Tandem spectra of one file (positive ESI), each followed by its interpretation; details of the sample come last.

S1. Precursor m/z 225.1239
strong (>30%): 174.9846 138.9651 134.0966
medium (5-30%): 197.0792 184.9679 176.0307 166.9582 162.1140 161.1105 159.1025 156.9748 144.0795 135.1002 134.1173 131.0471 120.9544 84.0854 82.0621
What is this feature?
Ion formula probably C11H17N2O3+. Some main peaks are unassigned, so the spectrum may be mixed. Retention 72 s.

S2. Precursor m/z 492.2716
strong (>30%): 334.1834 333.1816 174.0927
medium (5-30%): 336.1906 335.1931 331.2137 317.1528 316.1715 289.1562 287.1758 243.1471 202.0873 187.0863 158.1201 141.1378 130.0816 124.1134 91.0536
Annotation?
Unknown. Retention 343 s.

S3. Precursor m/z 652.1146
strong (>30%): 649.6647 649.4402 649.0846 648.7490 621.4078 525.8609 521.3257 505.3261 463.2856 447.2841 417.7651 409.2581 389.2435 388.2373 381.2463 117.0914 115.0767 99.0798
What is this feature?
Ion formula probably C27H26NO18+. Some main peaks are unassigned, so the spectrum may be mixed. Retention 603 s.

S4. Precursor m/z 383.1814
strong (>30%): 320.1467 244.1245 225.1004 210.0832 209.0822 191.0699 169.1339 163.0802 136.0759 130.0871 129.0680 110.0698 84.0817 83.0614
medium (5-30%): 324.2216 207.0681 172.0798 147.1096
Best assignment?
Low-mass fragments fit 130.0871 C6H12NO2+, 84.0817 C5H10N+, 83.0614 C4H7N2+. Commonly read as 84.0817 (lysine or pipecolate immonium), though other structures fit. Retention 148 s.

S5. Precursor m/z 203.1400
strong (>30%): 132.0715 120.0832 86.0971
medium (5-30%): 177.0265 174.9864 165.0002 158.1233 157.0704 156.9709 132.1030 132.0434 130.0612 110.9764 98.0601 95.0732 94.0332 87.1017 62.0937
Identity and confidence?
Low-mass fragments fit 132.1030 C6H14NO2+, 86.0971 C5H12N+. Commonly read as 86.0971 (leucine or isoleucine immonium), though other structures fit. Retention 33 s.

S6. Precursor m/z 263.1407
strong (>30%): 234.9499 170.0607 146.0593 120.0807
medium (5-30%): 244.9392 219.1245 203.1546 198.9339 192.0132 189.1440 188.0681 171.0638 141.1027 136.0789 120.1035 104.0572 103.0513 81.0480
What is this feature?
Low-mass fragments fit 141.1027 C7H13N2O+, 120.0807 C8H10N+. Commonly read as 120.0807 (phenylalanine immonium), though other structures fit. Retention 87 s.

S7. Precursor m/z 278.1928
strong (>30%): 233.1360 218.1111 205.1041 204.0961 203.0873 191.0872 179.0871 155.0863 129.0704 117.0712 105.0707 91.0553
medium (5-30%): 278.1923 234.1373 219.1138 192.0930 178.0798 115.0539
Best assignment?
Precursor loses C2H7N to 233.1360. Low-mass fragments fit 155.0863 C12H11+, 105.0707 C8H9+, 91.0553 C7H7+. Commonly read as 91.0553 (benzyl or tropylium), though other structures fit. Retention 638 s.

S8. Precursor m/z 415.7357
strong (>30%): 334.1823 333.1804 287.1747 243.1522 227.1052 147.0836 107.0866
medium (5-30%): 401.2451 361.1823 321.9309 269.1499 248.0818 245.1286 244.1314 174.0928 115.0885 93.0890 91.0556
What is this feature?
Low-mass fragments fit 107.0866 C8H11+. Retention 324 s.

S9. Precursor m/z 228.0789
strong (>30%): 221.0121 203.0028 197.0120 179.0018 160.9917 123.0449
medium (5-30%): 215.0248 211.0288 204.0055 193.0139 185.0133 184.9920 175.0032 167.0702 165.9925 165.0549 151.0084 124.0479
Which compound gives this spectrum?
Low-mass fragments fit 123.0449 C7H7O2+. Retention 185 s.

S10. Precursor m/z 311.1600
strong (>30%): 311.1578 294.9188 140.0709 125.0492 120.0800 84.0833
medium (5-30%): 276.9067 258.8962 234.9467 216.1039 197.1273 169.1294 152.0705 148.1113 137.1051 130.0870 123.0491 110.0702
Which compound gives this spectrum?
Low-mass fragments fit 130.0870 C6H12NO2+. Retention 58 s.

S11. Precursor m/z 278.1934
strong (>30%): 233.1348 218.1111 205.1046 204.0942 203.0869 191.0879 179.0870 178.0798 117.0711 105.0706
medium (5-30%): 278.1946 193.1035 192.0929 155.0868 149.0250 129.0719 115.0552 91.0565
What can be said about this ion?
Low-mass fragments fit 155.0868 C12H11+, 105.0706 C8H9+. Retention 606 s.

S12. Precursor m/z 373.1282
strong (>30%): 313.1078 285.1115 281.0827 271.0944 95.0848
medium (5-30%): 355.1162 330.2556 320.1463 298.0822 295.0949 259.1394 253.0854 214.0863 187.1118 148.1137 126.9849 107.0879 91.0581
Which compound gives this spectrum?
Ion formula C20H21O7+; adduct and structure open. Some main peaks are unassigned, so the spectrum may be mixed. Retention 234 s.

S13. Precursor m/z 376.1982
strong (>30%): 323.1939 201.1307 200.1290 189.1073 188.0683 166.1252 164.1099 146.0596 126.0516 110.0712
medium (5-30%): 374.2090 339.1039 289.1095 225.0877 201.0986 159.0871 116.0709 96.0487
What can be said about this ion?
Low-mass fragments fit 116.0709 C5H10NO2+, 110.0712 C5H8N3+. Commonly read as 110.0712 (histidine immonium), though other structures fit. Retention 152 s.

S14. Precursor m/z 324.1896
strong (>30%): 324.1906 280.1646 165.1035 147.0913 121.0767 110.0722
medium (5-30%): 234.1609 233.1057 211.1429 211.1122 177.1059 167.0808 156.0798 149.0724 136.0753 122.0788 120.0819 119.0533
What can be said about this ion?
Low-mass fragments fit 147.0913 C9H11N2+, 121.0767 C7H9N2+, 120.0819 C8H10N+. Commonly read as 120.0819 (phenylalanine immonium), though other structures fit. Retention 147 s.

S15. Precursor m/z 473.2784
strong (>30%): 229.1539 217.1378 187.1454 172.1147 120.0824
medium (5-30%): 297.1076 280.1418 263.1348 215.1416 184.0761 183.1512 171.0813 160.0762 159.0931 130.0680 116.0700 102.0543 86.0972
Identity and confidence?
Low-mass fragments fit 86.0972 C5H12N+. Retention 214 s.

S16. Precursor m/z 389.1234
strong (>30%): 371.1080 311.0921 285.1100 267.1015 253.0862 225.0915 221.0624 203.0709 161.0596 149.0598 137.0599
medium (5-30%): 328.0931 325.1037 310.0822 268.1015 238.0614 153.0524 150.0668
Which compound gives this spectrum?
Ion formula C20H21O8+; adduct and structure open. Retention 244 s.

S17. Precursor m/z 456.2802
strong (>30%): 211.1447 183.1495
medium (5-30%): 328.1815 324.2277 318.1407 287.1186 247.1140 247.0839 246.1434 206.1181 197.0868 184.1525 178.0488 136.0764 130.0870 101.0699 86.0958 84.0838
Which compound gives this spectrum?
Low-mass fragments fit 136.0764 C8H10NO+, 130.0870 C6H12NO2+. Commonly read as 136.0764 (tyrosine immonium), though other structures fit. Retention 164 s.

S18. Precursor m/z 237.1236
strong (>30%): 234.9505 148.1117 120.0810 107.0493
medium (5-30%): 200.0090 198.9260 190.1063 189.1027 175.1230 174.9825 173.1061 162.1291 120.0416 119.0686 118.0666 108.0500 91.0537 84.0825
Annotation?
Ion formula probably C12H17N2O3+. Some main peaks are unassigned, so the spectrum may be mixed. Retention 41 s.

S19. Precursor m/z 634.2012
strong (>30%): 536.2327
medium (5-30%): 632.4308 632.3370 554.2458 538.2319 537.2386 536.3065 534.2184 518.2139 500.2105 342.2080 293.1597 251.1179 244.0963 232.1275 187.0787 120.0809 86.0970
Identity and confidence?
Precursor loses SO3 to 554.2458. Low-mass fragments fit 120.0809 C8H10N+, 86.0970 C5H12N+. Retention 260 s.

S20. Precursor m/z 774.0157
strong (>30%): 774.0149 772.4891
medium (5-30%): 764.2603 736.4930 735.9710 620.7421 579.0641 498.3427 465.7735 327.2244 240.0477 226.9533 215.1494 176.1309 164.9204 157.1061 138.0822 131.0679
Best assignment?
Ion formula probably C29H21ClN7O11S3+. Retention 499 s.

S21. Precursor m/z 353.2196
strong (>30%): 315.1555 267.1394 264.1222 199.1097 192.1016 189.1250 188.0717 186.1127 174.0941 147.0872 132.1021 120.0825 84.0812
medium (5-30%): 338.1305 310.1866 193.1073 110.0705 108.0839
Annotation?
Low-mass fragments fit 84.0812 C5H10N+. Commonly read as 84.0812 (lysine or pipecolate immonium), though other structures fit. Retention 32 s.

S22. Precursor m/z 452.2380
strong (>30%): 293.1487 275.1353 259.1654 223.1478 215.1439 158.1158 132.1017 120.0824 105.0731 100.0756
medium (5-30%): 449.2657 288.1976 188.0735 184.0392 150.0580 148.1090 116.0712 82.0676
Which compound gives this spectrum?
Low-mass fragments fit 116.0712 C5H10NO2+. Retention 227 s.

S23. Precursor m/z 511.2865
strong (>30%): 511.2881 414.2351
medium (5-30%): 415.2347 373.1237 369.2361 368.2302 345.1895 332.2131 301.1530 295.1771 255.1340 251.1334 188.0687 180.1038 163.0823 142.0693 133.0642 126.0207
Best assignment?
Ion formula probably C26H40N4NaO5+. This ion alone may not settle the call. Retention 252 s.
Assigned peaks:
  m/z 511.2881 C26H40N4NaO5+ precursor
  m/z 345.1895 C16H26N4NaO3+ (C10H14O2 lost)
  m/z 295.1771 C14H23N4O3+
  m/z 255.1340 C12H19N2O4+
  m/z 188.0687 C9H11NNaO2+
  m/z 163.0823 C4H11N4O3+

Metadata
Source: Mus musculus
Instrument: maXis
Sample metadata: time: day of treatment: d1; method: C18 reverse phase, positive ESI LC-MS/MS; material: feces; treatment stage: Treatment; treatment: 2FL in drinking water
MassIVE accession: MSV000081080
